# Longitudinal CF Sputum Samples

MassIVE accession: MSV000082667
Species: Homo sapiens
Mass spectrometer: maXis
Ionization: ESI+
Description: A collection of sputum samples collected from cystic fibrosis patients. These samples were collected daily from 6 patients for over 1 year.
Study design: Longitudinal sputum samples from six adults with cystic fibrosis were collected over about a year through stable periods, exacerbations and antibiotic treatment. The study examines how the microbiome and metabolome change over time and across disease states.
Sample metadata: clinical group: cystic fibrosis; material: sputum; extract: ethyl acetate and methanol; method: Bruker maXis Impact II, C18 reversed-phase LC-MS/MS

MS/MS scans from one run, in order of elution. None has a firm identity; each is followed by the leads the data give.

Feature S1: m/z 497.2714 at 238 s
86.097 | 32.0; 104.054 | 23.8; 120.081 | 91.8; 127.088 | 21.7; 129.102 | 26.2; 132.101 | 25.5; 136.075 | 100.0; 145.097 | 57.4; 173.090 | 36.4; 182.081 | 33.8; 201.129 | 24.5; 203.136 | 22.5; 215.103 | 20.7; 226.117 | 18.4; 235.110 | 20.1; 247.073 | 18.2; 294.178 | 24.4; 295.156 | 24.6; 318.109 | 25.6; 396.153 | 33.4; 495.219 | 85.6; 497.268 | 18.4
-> Fragments with one fitting formula: 129.102 C6H13N2O+, 86.097 C5H12N+.

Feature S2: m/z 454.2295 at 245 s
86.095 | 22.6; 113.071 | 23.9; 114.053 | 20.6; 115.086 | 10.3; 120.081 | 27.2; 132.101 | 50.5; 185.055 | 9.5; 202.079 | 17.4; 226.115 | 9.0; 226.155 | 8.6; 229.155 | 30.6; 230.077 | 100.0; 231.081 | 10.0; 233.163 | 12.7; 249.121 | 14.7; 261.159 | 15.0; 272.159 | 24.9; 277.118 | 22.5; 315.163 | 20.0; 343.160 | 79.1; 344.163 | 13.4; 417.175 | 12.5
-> Fragments with one fitting formula: 132.101 C6H14NO2+, 120.081 C8H10N+, 113.071 C5H9N2O+.

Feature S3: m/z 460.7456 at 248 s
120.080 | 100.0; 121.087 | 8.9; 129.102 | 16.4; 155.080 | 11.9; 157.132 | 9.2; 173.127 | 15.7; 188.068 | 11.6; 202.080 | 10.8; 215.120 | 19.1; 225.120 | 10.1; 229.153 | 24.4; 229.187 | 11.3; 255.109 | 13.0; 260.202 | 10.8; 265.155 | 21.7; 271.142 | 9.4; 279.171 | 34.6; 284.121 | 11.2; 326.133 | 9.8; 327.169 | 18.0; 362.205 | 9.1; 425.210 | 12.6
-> Fragments with one fitting formula: 129.102 C6H13N2O+, 120.080 C8H10N+.

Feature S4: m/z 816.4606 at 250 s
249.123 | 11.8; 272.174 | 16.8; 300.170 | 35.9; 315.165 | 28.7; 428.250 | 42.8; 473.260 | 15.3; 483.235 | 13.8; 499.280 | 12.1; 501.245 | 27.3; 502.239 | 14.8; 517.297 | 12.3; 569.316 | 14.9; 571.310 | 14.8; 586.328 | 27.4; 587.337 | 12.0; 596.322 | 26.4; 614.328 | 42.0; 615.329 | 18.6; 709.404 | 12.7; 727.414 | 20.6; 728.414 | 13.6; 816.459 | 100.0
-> Unassigned.

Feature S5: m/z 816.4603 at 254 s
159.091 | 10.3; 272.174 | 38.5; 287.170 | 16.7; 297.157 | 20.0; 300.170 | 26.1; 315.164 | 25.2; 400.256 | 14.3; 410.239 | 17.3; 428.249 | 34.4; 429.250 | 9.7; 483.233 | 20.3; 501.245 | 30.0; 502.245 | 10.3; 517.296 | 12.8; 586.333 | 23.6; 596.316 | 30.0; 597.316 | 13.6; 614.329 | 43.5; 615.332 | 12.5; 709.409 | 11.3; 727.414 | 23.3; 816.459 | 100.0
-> Tentative composition C39H62N9O10+. (p = 0.52).
Peak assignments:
- 159.091 = C10H11N2+
- 272.174 = C16H22N3O+
- 287.170 = C12H23N4O4+
- 297.157 = C14H17N8+
- 300.170 = C17H22N3O2+
- 315.164 = C12H27O9+
- 501.245 = C24H33N6O6+
- 502.245 = C30H34N2O5+•
- 517.296 = C22H41N6O8+
- 709.409 = C32H55N9O9+•
- 727.414 = C36H55N8O8+ loss of C3H7NO2
- 816.459 = C39H62N9O10+ precursor

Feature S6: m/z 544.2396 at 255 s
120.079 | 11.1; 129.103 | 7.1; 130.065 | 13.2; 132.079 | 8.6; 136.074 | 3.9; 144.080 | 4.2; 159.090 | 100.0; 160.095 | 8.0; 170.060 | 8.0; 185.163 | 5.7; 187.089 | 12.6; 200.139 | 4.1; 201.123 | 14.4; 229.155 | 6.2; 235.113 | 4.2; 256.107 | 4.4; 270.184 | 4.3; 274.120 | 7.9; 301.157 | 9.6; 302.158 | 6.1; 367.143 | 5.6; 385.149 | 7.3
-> Ion C26H34N5O8+, likely [M+H]+ of C26H33N5O8; structure open.

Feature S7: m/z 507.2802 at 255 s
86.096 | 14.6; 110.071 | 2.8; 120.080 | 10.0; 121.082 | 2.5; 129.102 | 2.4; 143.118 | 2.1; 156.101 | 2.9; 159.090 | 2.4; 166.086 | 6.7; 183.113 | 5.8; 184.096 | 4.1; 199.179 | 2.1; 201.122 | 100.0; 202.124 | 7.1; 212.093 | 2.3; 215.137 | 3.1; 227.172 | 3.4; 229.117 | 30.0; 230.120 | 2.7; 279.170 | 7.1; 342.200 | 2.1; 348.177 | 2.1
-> Ion formula C25H39N4O7+; adduct and structure open.

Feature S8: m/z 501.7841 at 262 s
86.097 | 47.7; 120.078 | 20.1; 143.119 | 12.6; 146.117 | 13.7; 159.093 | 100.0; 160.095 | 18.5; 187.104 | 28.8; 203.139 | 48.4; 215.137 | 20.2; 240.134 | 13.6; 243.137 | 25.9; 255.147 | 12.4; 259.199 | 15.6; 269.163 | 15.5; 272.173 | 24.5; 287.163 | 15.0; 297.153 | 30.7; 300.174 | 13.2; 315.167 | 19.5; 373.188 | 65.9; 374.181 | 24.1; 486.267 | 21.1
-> Fragments with one fitting formula: 146.117 C7H16NO2+, 86.097 C5H12N+.

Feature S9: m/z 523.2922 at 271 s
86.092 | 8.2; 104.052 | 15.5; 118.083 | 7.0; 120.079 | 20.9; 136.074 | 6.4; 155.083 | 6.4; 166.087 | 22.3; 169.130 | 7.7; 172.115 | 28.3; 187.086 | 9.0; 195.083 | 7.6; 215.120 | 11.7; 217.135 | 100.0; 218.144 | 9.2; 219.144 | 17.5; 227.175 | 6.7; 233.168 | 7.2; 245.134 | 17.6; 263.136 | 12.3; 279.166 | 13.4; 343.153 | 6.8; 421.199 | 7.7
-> Tentative composition C26H43N4O5S+. A better scan would help confirm this.

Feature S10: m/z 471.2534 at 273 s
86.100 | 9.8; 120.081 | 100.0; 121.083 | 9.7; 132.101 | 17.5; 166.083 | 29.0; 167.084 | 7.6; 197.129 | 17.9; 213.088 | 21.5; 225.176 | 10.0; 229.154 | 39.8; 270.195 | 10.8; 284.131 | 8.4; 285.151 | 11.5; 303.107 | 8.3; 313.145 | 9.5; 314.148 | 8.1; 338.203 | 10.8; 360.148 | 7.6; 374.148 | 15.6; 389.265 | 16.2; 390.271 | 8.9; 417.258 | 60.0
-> Fragments with one fitting formula: 132.101 C6H14NO2+, 120.081 C8H10N+.

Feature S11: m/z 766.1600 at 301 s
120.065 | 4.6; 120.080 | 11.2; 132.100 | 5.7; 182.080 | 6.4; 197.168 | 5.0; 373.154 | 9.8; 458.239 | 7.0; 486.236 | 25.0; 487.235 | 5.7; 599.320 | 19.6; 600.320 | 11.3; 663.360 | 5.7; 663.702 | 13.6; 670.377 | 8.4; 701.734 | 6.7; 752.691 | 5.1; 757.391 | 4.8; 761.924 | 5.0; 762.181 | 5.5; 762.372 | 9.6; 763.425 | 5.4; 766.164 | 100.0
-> Fragments with one fitting formula: 120.080 C8H10N+, 120.065 C4H10NO3+.

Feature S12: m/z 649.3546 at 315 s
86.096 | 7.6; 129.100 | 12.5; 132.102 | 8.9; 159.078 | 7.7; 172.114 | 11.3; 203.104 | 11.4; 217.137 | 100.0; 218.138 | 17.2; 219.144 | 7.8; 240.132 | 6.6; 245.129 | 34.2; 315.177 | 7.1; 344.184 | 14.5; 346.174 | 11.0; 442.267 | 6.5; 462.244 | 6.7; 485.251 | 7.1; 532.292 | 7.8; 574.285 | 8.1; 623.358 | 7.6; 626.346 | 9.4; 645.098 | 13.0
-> Fragments with one fitting formula: 86.096 C5H12N+.

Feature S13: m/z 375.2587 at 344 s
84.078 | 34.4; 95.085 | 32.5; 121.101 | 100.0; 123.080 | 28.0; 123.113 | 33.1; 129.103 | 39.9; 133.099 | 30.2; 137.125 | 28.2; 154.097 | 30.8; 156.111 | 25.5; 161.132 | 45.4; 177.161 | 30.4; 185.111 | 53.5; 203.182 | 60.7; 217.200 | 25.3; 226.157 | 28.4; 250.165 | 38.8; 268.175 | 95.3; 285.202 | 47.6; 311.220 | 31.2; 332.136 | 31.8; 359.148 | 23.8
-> Fragments with one fitting formula: 161.132 C12H17+, 154.097 C7H12N3O+, 123.080 C8H11O+, 121.101 C9H13+, 95.085 C7H11+.

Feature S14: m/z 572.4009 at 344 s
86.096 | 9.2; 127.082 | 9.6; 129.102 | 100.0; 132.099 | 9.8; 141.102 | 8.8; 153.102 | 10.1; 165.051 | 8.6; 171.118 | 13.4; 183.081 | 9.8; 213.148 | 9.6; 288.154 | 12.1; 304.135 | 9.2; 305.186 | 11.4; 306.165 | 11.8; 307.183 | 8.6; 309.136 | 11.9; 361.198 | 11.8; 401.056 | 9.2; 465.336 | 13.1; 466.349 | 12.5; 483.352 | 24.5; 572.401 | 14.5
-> Ion C28H54N5O7+, likely [M+H]+ of C28H53N5O7; structure open. Likely class: Polypeptides. A better scan would help confirm this. (p = 0.92).
Structure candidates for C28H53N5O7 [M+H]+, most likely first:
- 0.11 CCCCCCCCCCCCCC(=O)NCC(=O)NC(CCCCN)C(=O)NC(CO)C(=O)NC(C)C(=O)O (in silico)
- 0.89 not listed
Peak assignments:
- 86.096 = C5H12N+
- 129.102 = C6H13N2O+
- 141.102 = C7H13N2O+
- 153.102 = C8H13N2O+
- 165.051 = C4H9N2O5+
- 213.148 = C12H21O3+
- 288.154 = C12H22N3O5+
- 305.186 = C17H25N2O3+
- 306.165 = C12H24N3O6+
- 309.136 = C19H19NO3+•
- 466.349 = C25H46N4O4+•
- 483.352 = C25H47N4O5+ loss of C3H7NO2
- 572.401 = C28H54N5O7+ precursor

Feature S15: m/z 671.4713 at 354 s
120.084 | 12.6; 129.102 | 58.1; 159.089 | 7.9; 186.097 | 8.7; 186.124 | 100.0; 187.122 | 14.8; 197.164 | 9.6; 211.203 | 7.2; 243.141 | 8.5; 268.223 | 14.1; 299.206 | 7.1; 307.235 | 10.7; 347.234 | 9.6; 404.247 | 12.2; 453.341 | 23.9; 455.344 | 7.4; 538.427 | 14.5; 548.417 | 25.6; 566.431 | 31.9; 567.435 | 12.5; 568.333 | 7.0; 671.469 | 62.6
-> Ion C33H63N6O8+, likely [M+H]+ of C33H62N6O8; structure open. (p = 0.76).
Peak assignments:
- 129.102 = C6H13N2O+
- 186.124 = C8H16N3O2+
- 187.122 = C12H15N2+
- 197.164 = C11H21N2O+
- 548.417 = C30H54N5O4+ loss of C3H9NO4
- 671.469 = C33H63N6O8+ precursor

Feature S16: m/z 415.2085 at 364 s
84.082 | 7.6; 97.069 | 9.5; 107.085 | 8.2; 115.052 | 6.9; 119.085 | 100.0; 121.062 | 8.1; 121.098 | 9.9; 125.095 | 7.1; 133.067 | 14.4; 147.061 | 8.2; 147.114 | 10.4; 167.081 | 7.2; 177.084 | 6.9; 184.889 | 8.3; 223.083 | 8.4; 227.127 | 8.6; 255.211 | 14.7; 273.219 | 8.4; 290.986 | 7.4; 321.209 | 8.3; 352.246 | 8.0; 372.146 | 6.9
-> Tentative composition C22H32NaO6+. (p = 0.80).
Peak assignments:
- 107.085 = C8H11+
- 119.085 = C9H11+
- 121.062 = C6H10NaO+
- 125.095 = C8H13O+
- 227.127 = C12H19O4+ loss of C10H13NaO2
- 255.211 = C19H27+ loss of C3H5NaO6

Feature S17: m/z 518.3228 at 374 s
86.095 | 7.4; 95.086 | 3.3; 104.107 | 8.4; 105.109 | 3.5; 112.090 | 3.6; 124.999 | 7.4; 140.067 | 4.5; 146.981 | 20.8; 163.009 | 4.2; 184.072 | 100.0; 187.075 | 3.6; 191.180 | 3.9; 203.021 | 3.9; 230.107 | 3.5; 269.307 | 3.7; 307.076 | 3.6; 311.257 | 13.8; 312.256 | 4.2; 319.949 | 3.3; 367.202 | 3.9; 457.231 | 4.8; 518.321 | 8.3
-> Tentatively the lipid LPC 18:3 (C26H48NO7P, [M+H]+). (p = 0.69).
Peak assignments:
- 104.107 = C5H14NO+
- 124.999 = C2H6O4P+
- 184.072 = C5H15NO4P+
- 311.257 = C19H35O3+
- 518.321 = C26H49NO7P+ precursor

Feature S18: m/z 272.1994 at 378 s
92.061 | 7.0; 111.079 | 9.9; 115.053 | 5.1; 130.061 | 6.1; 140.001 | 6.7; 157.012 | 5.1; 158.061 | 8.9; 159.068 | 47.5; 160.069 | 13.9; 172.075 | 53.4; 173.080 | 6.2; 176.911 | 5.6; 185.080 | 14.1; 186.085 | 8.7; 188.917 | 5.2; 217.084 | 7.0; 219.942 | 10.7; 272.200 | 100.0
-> Ion formula C18H26NO+; adduct and structure open. A better scan would help confirm this.

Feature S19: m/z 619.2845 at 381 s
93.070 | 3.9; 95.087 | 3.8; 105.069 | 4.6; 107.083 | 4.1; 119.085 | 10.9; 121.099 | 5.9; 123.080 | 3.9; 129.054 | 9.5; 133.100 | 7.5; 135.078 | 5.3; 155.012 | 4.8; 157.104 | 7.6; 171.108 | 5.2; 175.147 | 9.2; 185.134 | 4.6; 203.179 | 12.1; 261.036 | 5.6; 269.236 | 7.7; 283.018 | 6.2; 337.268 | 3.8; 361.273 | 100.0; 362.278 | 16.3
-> Tentatively the lipid LPI 18:2 (C27H49O12P, [M+Na]+). A better scan would help confirm this. (p = 0.69).
Peak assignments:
- 105.069 = C8H9+
- 119.085 = C9H11+
- 129.054 = C6H9O3+
- 135.078 = C7H12NaO+
- 175.147 = C13H19+
- 203.179 = C15H23+
- 283.018 = C6H13NaO9P+
- 361.273 = C23H37O3+

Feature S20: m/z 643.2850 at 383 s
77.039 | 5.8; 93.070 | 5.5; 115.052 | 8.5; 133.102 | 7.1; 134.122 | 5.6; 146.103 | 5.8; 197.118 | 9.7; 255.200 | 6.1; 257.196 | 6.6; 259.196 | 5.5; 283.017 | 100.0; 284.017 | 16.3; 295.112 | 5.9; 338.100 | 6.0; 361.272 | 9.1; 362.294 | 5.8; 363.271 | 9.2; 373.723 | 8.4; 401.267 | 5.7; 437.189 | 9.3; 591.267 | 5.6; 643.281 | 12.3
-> Tentative composition C29H49NaO12P+. A better scan would help confirm this.

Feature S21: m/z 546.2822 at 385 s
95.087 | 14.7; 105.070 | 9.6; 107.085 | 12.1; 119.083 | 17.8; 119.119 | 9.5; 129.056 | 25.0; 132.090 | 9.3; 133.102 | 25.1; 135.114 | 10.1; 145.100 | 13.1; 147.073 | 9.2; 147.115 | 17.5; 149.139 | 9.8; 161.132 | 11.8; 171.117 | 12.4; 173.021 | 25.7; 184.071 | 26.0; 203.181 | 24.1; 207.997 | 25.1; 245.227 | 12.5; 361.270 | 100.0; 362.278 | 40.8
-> Tentative composition C26H45NO9P+.

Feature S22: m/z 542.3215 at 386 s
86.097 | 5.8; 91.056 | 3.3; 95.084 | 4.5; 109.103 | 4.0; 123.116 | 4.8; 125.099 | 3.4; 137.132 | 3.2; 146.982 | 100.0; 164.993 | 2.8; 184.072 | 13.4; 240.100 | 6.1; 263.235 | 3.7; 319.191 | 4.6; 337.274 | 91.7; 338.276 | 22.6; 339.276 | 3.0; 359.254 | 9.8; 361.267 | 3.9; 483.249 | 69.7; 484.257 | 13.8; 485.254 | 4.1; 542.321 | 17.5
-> Ion C26H50NNaO7P+, likely [M+Na]+ of C26H50NO7P; structure open. Likely class: Glycerophospholipids. (p = 0.98).
Peak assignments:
- 86.097 = C5H12N+
- 123.116 = C9H15+
- 146.982 = C2H5NaO4P+
- 337.274 = C21H37O3+
- 359.254 = C21H36NaO3+ loss of C5H14NO4P
- 483.249 = C23H41NaO7P+ loss of C3H9N
- 542.321 = C26H50NNaO7P+ precursor
